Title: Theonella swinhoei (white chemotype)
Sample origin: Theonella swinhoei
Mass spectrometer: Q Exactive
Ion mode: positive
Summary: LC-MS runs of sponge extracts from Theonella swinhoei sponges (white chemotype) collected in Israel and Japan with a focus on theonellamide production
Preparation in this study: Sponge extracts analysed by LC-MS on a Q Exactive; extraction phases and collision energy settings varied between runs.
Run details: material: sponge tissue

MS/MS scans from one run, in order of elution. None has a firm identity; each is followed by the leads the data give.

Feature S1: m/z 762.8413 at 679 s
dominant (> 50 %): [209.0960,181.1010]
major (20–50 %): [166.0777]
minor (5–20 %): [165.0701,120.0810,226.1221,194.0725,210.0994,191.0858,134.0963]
Small ions: 134.0963 C9H12N+, 120.0810 C8H10N+. Possible markers: 120.0810 (phenylalanine immonium).

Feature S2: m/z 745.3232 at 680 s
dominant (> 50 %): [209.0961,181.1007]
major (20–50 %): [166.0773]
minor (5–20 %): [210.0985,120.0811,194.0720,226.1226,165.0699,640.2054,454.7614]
Small ions: 120.0811 C8H10N+.

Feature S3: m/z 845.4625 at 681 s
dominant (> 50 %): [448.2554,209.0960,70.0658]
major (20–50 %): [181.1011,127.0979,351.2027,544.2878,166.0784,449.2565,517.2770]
Best ion formula, uncertain: C38H61N12O10+. (p = 0.53).
Assigned peaks: 209.0960 C15H13O+ | 181.1011 C14H13+ | 166.0784 C13H10+• | 127.0979 C5H11N4+ | 70.0658 C4H8N+
